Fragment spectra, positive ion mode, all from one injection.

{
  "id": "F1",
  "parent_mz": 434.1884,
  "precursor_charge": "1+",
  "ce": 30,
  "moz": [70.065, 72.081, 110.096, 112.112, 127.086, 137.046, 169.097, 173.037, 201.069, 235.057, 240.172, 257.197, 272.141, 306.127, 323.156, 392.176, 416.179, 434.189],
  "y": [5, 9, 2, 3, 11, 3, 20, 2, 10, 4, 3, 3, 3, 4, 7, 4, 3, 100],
  "assignment": ["C4H8N+", "C4H10N+", "C7H12N+", "C7H14N+", "C6H11N2O+", "", "C8H13N2O2+", "", "", "", "", "C12H25N4O2+", "", "C15H20N3O2S+", "C12H27N4O2S2+", "", "C17H30N5O3S2+ (H2O lost)", "C17H32N5O4S2+ (precursor)"]
}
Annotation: Ion C17H32N5O4S2+, likely [M+H]+ of C17H31N5O4S2; structure open. (p = 0.83). RT = 102 s

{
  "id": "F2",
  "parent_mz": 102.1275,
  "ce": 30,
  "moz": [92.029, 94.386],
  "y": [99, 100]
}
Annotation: Best ion formula, uncertain: C6H16N+. A better scan would help confirm this. Much of the strong signal is not assigned to this ion. The spectrum may be mixed. RT = 105 s

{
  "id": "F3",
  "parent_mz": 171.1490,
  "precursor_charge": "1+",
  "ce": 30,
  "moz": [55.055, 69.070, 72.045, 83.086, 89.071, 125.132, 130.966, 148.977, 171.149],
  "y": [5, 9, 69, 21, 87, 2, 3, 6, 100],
  "assignment": ["C4H7+", "C5H9+", "C3H6NO+ (C6H13N lost)", "C6H11+ (C3H8N2O lost)", "C3H9N2O+ (C6H10 lost)", "", "", "", "C9H19N2O+ (precursor)"]
}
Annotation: Ion C9H19N2O+, likely [M+H]+ of C9H18N2O; structure open. (p = 0.89). RT = 102 s.
Candidates for C9H18N2O [M+H]+, with the chance of each: 3-Cyclohexyl-1,1-dimethylurea, CN(C)C(=O)NC1CCCCC1 (0.28); other (0.72)

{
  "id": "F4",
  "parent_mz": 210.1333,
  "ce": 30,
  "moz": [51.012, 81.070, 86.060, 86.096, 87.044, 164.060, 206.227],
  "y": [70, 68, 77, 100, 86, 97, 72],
  "assignment": ["", "C6H9+", "C4H8NO+", "C5H12N+", "C4H7O2+", "", ""]
}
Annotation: Best ion formula, uncertain: C8H20NO5+. (p = 0.71). RT = 107 s.
Candidates for C8H16O5 [M+NH4]+, with the chance of each: 2-[2-(2-hydroxyethoxy)ethoxy]ethyl acetate, CC(=O)OCCOCCOCCO (0.11); other (0.89)

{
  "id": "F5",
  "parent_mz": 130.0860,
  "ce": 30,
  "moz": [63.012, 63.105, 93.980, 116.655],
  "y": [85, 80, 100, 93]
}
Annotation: Best ion formula, uncertain: C6H12NO2+. A better scan would help confirm this. Much of the strong signal is not assigned to this ion. The spectrum may be mixed. RT = 105 s

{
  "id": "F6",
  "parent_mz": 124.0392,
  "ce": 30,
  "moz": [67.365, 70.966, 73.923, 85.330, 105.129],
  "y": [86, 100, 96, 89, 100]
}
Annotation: Best ion formula, uncertain: C6H6NO2+. Much of the strong signal is not assigned to this ion. RT = 103 s

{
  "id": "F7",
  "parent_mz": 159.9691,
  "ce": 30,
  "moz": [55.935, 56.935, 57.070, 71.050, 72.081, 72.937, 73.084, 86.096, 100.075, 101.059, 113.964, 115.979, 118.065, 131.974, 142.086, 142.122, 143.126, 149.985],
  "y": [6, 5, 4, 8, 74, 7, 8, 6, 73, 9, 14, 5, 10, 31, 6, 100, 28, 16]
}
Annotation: Probably not a sample metabolite as such: iron adduct ion, FeC4H5N2Na+. A better scan would help confirm this. (p = 0.95) The spectrum may be mixed. RT = 102 s

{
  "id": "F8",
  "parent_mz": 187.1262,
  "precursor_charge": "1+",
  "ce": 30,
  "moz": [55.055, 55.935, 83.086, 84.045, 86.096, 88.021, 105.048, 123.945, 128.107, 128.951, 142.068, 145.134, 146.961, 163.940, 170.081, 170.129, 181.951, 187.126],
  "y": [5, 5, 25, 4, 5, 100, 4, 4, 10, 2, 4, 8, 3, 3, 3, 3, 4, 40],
  "assignment": ["C4H7+", "", "C6H11+", "", "C5H12N+", "C3H6NS+ (C6H13N lost)", "", "", "", "", "C7H12NS+ (C2H7N lost)", "", "", "", "", "", "", "C9H19N2S+ (precursor)"]
}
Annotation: [M+H]+ of C9H18N2S; a weak lead is 3-cyclohexyl-1,1-dimethylthiourea, CN(C)C(=S)NC1CCCCC1 or something close to it. (p = 0.52). RT = 103 s.
Candidates for C9H18N2S [M+H]+, with the chance of each: 3-cyclohexyl-1,1-dimethylthiourea, CN(C)C(=S)NC1CCCCC1 (0.35); other (0.65)

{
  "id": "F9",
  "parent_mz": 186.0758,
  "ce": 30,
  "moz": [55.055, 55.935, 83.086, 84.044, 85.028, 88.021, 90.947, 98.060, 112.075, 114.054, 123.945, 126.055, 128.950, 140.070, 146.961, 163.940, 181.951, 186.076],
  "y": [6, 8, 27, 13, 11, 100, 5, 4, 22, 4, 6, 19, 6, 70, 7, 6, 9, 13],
  "assignment": ["C4H7+", "", "C6H11+", "C4H6NO+", "C4H5O2+", "", "", "C5H8NO+ (C3H4O3 lost)", "C6H10NO+ (C2H2O3 lost)", "C5H8NO2+ (C3H4O2 lost)", "", "C6H8NO2+ (C2H4O2 lost)", "", "C7H10NO2+ (CH2O2 lost)", "", "", "", "C8H12NO4+ (precursor)"]
}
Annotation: Ion formula C8H12NO4+; adduct and structure open. (p = 1.00). RT = 108 s

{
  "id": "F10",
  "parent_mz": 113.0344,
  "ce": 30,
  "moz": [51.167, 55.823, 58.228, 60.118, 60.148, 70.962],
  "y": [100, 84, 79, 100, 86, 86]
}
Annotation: Best ion formula, uncertain: C4H5N2O2+. A better scan would help confirm this. Much of the strong signal is not assigned to this ion. The spectrum may be mixed. RT = 101 s

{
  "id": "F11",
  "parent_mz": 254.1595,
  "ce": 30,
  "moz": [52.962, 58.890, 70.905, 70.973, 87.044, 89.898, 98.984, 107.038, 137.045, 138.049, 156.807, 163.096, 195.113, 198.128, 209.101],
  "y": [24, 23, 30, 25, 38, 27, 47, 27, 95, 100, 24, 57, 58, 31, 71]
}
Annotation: Ion formula C11H20N5O2+; adduct and structure open. A better scan would help confirm this. Much of the strong signal is not assigned to this ion. RT = 101 s

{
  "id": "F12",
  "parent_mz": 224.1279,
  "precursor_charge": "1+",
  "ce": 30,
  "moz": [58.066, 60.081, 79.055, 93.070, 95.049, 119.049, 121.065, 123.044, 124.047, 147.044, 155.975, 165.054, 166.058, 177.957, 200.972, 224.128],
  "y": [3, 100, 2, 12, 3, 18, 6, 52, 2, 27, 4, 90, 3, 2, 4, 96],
  "assignment": ["", "C3H10N+ protonated trimethylamine", "", "C7H9+", "", "C8H7O+", "C8H9O+", "C7H7O2+", "", "C9H7O2+ (C3H11NO lost)", "", "C9H9O3+ (*C(Cc1ccc(O)cc1)C(=O)O)", "", "", "", "C12H18NO3+ (precursor)"]
}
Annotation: [M]+ of C12H18NO3, probably tyrosine betaine, C[N+](C)(C)C(Cc1ccc(O)cc1)C(=O)O. (p = 0.74). RT = 101 s.
Candidates for C12H18NO3 [M]+, with the chance of each: tyrosine betaine, C[N+](C)(C)C(Cc1ccc(O)cc1)C(=O)O (0.74); other (0.26)

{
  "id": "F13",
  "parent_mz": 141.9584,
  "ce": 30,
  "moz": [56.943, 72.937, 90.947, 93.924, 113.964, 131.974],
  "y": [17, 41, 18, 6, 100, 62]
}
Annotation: Likely inorganic or metal-containing ion. (p = 0.80). RT = 105 s

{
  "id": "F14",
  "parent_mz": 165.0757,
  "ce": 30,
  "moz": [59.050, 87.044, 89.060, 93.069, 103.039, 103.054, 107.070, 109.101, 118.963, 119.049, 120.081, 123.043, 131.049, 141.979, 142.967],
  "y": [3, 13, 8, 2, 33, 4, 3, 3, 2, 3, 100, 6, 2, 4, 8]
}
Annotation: Fragments with one fitting formula: 103.039 C4H7O3+, 89.060 C4H9O2+, 87.044 C4H7O2+. RT = 108 s

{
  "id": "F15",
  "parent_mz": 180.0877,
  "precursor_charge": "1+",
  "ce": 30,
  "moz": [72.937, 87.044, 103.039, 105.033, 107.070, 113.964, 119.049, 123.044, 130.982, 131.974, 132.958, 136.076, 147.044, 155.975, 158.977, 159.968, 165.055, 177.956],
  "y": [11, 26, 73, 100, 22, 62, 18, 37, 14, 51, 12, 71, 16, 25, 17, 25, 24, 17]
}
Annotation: Ion formula C7H10N5O+; adduct and structure open. A better scan would help confirm this. Much of the strong signal is not assigned to this ion. RT = 108 s

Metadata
Instrument: Thermo Scientific Q Exactive Plus
